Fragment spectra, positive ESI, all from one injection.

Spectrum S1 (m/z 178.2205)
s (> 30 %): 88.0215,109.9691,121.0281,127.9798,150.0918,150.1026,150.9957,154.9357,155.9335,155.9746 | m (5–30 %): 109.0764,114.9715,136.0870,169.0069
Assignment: Not annotated. Energy setting: 25.

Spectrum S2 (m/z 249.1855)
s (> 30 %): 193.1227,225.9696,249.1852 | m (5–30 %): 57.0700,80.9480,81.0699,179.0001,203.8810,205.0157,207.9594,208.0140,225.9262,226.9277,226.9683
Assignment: Fragments: 193.1227 C12H17O2+, 81.0699 C6H9+, 57.0700 C4H9+. Tentative composition C16H25O2+. Energy setting: 25.
Candidates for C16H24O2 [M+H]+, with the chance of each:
  0.16 3',5'-Bis(tert-butyl)-4'-hydroxyacetophenone, CC(=O)c1cc(C(C)(C)C)c(O)c(C(C)(C)C)c1
  0.84 not listed

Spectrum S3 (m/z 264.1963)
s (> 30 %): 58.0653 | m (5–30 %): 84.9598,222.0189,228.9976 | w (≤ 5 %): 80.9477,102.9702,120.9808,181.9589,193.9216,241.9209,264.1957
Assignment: Likely formula C16H25NO2 ([M+H]+, ion C16H26NO2+). This scan alone may not settle the call. Energy setting: 25.
Candidates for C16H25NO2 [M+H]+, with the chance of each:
  0.14 Tramadol, COc1cccc(C2(O)CCCCC2CN(C)C)c1
  0.03 Desvenlafaxine, CN(C)CC(c1ccc(O)cc1)C1(O)CCCCC1
  0.83 not listed

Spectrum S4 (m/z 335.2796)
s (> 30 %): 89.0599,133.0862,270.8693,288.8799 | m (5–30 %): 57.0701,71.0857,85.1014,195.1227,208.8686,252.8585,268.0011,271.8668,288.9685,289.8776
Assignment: Assigned ions: 195.1227 C8H19O5+, 85.1014 C6H13+, 71.0857 C5H11+, 57.0701 C4H9+. Tentatively 2-[2-[2-(2-decoxyethoxy)ethoxy]ethoxy]ethanol, CCCCCCCCCCOCCOCCOCCOCCO or a related isomer (C18H38O5, [M+H]+). Energy setting: 25.

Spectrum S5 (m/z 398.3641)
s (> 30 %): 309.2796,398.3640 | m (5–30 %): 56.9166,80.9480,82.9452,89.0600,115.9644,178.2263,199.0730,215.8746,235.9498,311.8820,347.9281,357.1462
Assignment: Tentative composition C24H48NO3+. This scan alone may not settle the call. Energy setting: 25.

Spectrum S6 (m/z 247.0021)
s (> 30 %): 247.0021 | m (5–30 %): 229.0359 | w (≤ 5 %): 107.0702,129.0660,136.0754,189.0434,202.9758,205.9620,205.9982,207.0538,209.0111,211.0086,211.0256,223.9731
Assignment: Reads as inorganic or metal-containing ion. This scan alone may not settle the call. Energy setting: 10.

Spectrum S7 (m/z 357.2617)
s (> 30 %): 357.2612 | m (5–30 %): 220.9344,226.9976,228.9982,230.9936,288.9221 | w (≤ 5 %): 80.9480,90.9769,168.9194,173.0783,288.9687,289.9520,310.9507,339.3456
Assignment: Ion formula C18H38NaO5+; adduct and structure open. This ion alone may not settle the call. Energy setting: 20.

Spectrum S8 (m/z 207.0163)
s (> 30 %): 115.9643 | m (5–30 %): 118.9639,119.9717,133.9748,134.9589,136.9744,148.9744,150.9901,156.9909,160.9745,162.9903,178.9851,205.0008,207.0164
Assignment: Reads as inorganic or metal-containing ion. Energy setting: 25.

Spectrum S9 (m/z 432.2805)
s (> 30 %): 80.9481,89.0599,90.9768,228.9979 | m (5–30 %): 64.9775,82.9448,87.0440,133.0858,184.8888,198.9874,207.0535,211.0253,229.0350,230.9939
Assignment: Fragments: 133.0858 C6H13O3+, 89.0599 C4H9O2+, 87.0440 C4H7O2+. [M+NH4]+ of C18H38O10, probably Nonaethylene glycol, OCCOCCOCCOCCOCCOCCOCCOCCOCCO. Energy setting: 50.

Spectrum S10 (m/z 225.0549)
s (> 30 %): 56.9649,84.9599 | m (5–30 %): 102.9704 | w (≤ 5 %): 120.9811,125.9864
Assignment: Likely calcium adduct ion: CaC8H13N2O3+. Energy setting: 80.

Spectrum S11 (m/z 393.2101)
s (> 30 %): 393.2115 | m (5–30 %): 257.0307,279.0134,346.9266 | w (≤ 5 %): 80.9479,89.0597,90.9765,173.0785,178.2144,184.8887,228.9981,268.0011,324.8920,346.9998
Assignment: Ion formula C16H34NaO9+; adduct and structure open. This scan alone may not settle the call. Energy setting: 15.

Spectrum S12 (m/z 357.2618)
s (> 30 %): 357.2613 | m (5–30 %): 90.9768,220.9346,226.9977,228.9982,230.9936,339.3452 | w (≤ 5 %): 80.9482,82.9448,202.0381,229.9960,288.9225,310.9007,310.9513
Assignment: Ion formula C18H38NaO5+; adduct and structure open. This ion alone may not settle the call. Energy setting: 30.

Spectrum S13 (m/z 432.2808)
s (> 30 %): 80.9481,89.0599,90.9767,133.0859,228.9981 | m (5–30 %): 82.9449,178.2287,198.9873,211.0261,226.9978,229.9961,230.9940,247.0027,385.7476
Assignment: Main product ions: 133.0859 C6H13O3+, 89.0599 C4H9O2+. [M+NH4]+ of C18H38O10, probably Nonaethylene glycol, OCCOCCOCCOCCOCCOCCOCCOCCOCCO. Energy setting: 40.

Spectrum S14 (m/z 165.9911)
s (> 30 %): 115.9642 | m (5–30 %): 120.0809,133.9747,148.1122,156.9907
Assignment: Reads as inorganic or metal-containing ion. Energy setting: 10.

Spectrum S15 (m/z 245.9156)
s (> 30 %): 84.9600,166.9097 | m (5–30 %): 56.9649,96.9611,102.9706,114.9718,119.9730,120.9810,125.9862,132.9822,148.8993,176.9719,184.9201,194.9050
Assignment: Tentative composition C6H3Cl2NNaO2S+. Energy setting: 40.

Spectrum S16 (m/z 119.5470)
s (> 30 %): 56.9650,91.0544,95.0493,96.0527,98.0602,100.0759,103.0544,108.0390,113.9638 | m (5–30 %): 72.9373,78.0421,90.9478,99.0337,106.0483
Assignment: Unassigned. Energy setting: 30.

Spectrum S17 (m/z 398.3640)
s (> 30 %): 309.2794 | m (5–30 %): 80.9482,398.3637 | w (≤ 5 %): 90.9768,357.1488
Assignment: Tentative composition C24H48NO3+. This scan alone may not settle the call. Energy setting: 30.

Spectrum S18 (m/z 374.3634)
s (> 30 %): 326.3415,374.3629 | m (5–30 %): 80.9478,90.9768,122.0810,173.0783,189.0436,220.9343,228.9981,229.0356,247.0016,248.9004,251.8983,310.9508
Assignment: Fragments: 326.3415 C21H44NO+, 122.0810 C4H12NO3+. Tentative composition C22H48NO3+. Energy setting: 30.

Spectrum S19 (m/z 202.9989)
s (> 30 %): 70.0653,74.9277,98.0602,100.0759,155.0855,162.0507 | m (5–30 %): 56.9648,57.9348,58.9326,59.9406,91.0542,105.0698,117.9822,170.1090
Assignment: Not annotated. Energy setting: 60.

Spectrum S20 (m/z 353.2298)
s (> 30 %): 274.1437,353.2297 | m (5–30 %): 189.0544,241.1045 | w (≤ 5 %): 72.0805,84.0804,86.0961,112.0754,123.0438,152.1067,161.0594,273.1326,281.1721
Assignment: Small ions: 112.0754 C6H10NO+, 86.0961 C5H12N+, 72.0805 C4H10N+. Energy setting: 30.

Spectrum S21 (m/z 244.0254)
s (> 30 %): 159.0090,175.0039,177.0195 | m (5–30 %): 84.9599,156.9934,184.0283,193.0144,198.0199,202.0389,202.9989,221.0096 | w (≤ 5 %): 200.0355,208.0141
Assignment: Formula candidates: C7H11NNaO5S+ (score 0.24, explains 77%). Mass differences fit CH2O2 to 198.0199. Energy setting: 30.

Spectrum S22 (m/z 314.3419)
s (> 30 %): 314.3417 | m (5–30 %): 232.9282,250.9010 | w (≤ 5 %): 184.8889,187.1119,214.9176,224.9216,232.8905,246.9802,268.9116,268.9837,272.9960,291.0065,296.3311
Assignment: Tentative composition C20H44NO+. Energy setting: 25.

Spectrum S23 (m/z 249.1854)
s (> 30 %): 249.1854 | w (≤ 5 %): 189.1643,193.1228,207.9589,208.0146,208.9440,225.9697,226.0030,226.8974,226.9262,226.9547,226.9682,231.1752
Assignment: Tentative composition C16H25O2+. This scan alone may not settle the call. Energy setting: 10.

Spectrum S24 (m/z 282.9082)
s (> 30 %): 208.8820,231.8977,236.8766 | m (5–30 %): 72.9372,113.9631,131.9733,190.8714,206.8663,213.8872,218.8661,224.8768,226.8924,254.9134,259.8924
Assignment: Reads as inorganic or metal-containing ion. Energy setting: 40.

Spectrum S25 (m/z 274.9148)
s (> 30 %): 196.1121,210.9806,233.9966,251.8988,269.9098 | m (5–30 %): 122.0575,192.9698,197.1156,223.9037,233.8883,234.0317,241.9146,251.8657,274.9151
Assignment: Reads as inorganic or metal-containing ion. Energy setting: 15.

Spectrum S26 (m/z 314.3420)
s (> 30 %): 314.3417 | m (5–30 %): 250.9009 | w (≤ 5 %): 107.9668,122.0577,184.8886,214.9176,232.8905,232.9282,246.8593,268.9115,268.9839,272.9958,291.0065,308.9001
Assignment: Tentative composition C20H44NO+. Energy setting: 15.

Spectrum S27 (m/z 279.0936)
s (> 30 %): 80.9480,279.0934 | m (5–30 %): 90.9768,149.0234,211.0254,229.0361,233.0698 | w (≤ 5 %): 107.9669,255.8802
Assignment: Ion formula C18H16OP+; adduct and structure open. This scan alone may not settle the call. Energy setting: 20.

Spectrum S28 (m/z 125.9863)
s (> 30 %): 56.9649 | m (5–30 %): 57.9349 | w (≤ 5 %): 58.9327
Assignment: Reads as inorganic or metal-containing ion. Energy setting: 80.

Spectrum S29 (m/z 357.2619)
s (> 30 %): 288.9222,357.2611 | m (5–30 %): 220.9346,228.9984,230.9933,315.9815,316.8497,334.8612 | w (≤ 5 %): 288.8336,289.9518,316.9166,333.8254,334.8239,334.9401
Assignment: Ion formula C18H38NaO5+; adduct and structure open. This ion alone may not settle the call. Energy setting: 10.

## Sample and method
Organism listed for the study: Homo sapiens
Dataset: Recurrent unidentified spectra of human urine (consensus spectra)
